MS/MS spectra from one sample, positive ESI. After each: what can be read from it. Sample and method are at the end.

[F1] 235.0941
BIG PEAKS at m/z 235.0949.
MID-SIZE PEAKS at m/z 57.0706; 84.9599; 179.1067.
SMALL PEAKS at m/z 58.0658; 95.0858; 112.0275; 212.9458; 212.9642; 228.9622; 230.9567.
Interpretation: Tentative composition C11H16NaO4+. Another ion of the same compound would help confirm this. Eluted at 2.0 min.

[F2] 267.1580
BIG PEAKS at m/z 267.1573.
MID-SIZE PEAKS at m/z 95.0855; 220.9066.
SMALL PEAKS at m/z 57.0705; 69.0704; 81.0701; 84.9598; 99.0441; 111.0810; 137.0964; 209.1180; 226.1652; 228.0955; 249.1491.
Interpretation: Low-mass fragments fit 137.0964 C9H13O+, 111.0810 C7H11O+, 95.0855 C7H11+, 81.0701 C6H9+, 69.0704 C5H9+, 57.0705 C4H9+. No formula scored well. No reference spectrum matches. Eluted at 2.0 min.

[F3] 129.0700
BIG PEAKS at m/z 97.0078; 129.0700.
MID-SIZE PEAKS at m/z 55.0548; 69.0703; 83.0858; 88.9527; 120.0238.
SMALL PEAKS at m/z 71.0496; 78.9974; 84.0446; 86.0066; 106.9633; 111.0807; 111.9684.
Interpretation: Tentative composition C10H9+. Much of the strong signal is not assigned to this ion. Eluted at 2.0 min.

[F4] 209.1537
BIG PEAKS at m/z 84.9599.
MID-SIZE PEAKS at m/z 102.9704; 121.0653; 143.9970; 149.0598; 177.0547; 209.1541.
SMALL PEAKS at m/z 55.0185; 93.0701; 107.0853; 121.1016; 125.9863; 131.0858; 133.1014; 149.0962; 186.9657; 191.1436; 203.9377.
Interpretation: Ion formula C13H21O2+; adduct and structure open. Much of the strong signal is not assigned to this ion. Eluted at 2.0 min.

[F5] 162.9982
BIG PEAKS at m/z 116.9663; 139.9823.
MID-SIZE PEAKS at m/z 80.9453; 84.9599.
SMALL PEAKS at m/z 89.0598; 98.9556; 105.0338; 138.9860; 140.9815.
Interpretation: Likely inorganic or metal-containing ion. Eluted at 2.0 min.

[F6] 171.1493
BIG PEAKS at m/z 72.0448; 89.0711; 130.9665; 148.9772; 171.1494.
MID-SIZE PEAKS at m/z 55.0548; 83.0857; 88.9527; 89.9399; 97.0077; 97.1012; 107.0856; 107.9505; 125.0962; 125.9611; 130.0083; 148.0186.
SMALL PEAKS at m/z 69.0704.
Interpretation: Tentative composition C9H19N2O+. Eluted at 2.0 min.

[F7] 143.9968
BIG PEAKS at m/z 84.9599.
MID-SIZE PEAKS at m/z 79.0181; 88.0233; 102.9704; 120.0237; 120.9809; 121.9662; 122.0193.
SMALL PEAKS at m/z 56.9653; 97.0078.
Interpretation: Likely inorganic or metal-containing ion. Eluted at 2.1 min.

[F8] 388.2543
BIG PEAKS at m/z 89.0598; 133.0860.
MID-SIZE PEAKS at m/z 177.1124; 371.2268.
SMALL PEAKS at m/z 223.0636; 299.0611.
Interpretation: Precursor loses NH3 to 371.2268. Likely Octaethylene glycol, OCCOCCOCCOCCOCCOCCOCCOCCO (C16H34O9, [M+NH4]+). Eluted at 2.1 min.
Ranked candidates for C16H34O9 [M+NH4]+: Octaethylene glycol, OCCOCCOCCOCCOCCOCCOCCOCCO: 74%; none of these: 26%

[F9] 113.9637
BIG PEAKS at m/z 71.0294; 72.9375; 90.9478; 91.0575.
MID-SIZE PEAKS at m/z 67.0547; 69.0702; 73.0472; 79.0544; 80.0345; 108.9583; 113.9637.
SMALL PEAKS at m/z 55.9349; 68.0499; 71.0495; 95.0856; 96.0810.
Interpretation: Probably not a sample metabolite as such: iron adduct ion, FeC2H4NO+. Eluted at 2.1 min.

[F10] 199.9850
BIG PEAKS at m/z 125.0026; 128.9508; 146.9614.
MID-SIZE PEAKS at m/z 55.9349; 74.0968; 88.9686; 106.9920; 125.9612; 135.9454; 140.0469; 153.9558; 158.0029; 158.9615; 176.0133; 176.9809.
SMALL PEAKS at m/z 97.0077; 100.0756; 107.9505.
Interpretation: Likely inorganic or metal-containing ion. Eluted at 2.1 min.

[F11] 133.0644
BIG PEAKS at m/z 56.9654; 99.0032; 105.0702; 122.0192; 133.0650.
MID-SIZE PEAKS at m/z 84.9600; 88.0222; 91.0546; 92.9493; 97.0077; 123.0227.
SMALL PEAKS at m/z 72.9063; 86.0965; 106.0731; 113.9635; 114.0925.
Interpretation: Precursor loses CO to 105.0702, C2H2O to 91.0546. Tentative composition C9H9O+. A better scan would help confirm this. Much of the strong signal is not assigned to this ion. Eluted at 2.1 min.

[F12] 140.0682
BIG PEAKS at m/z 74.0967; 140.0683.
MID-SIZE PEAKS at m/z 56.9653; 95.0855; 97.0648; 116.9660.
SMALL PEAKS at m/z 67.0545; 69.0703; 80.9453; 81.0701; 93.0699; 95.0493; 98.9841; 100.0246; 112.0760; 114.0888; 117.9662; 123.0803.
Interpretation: Tentative composition C5H11NNaO2+. The call may need more than this one scan. Much of the strong signal is not assigned to this ion. Eluted at 2.1 min.

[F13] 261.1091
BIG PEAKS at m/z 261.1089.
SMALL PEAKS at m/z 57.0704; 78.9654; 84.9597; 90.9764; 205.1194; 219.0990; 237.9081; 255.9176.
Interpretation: Likely inorganic or metal-containing ion. Eluted at 2.1 min.

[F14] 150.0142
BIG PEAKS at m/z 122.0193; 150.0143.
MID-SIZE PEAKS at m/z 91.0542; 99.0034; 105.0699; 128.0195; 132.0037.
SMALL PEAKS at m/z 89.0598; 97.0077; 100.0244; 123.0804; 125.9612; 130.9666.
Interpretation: Precursor loses H2O to 132.0037, CO to 122.0193. No formula scored well. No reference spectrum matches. Eluted at 2.1 min.

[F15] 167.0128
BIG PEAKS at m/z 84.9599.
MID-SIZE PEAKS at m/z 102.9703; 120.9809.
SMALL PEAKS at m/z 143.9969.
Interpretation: Probably not a sample metabolite as such: calcium adduct ion, CaC5H7N2O2+. Eluted at 2.1 min.

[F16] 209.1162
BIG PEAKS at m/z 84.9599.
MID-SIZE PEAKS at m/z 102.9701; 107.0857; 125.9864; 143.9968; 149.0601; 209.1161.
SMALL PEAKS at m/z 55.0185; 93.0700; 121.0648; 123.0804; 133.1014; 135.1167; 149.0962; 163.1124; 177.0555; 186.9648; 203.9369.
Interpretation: Tentative composition C12H17O3+. Much of the strong signal is not assigned to this ion. Eluted at 2.2 min.

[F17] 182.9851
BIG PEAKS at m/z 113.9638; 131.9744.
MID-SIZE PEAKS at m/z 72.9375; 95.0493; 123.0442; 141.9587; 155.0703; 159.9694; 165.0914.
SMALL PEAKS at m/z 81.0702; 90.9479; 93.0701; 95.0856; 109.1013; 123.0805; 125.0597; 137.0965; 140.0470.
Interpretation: Probably not a sample metabolite as such: iron adduct ion, FeC5H7N2O2+. A better scan would help confirm this. Eluted at 2.2 min.

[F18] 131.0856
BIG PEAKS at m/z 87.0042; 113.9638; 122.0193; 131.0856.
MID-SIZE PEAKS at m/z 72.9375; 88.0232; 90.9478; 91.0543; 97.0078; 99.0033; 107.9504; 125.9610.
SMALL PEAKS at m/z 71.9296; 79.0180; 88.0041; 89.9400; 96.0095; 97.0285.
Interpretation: Tentative composition C10H11+. Much of the strong signal is not assigned to this ion. Eluted at 2.2 min.

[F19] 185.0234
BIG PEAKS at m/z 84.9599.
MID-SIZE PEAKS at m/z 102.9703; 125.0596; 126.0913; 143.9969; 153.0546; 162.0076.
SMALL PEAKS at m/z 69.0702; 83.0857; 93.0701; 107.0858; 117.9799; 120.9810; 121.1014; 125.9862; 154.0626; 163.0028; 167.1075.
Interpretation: Probably not a sample metabolite as such: calcium adduct ion, CaC6H8N3Na+. Eluted at 2.2 min.

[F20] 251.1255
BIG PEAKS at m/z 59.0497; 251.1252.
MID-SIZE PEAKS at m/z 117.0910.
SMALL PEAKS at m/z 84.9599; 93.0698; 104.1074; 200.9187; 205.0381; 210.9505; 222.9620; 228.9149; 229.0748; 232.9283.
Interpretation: Ion C12H20NaO4+, likely [M+Na]+ of C12H20O4; structure open. A better scan would help confirm this. Eluted at 2.2 min.

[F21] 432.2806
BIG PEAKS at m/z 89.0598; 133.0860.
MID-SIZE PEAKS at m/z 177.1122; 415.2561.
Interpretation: Precursor loses NH3 to 415.2561. Likely Nonaethylene glycol, OCCOCCOCCOCCOCCOCCOCCOCCOCCO (C18H38O10, [M+NH4]+). Eluted at 2.2 min.
Ranked candidates for C18H38O10 [M+NH4]+: Nonaethylene glycol, OCCOCCOCCOCCOCCOCCOCCOCCOCCO: 87%; none of these: 13%

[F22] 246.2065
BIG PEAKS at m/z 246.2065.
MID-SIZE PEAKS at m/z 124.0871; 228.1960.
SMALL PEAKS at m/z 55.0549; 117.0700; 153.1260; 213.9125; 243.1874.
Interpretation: Precursor loses H2O to 228.1960. Tentative composition C13H28NO3+. A better scan would help confirm this. Eluted at 2.3 min.

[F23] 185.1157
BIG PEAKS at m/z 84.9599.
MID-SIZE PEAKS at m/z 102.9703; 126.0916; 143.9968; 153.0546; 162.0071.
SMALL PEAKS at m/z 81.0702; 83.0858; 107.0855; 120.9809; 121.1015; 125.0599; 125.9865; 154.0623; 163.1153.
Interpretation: Tentative composition C8H18NaO3+. Another ion of the same compound would help confirm this. Much of the strong signal is not assigned to this ion. Eluted at 2.3 min.

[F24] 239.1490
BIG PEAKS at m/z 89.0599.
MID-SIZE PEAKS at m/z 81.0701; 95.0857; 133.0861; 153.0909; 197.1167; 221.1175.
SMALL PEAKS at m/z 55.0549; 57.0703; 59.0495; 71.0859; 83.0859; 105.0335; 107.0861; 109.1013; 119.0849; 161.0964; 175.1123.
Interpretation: [M+H]+ of C10H22O6; best candidate, uncertain: pentaethylene glycol, OCCOCCOCCOCCOCCO. Eluted at 2.3 min.
Ranked candidates for C10H22O6 [M+H]+: pentaethylene glycol, OCCOCCOCCOCCOCCO: 51%; OCCOCC(COCCO)COCCO: 4%; none of these: 45%

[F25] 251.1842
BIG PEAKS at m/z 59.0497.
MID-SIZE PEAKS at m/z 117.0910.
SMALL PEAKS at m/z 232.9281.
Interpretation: [M+H]+ of C12H26O5; best candidate, uncertain: Tetrapropylene glycol, CC(O)COC(C)COC(C)COC(C)CO. Class: Organooxygen compounds. Eluted at 2.3 min.
Ranked candidates for C12H26O5 [M+H]+: Tetrapropylene glycol, CC(O)COC(C)COC(C)COC(C)CO: 62%; CC(O)COC(C)COCC(C)OCC(C)O: 5%; none of these: 33%

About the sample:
Species: Homo sapiens
MS platform: Q Exactive
Study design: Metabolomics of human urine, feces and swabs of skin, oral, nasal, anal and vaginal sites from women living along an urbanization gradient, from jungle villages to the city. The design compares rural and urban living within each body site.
Method: C18 positive ESI, Q Exactive
Run type: standard
Material: standard mix of compounds
Study: Amerindians UrbanizationGradient
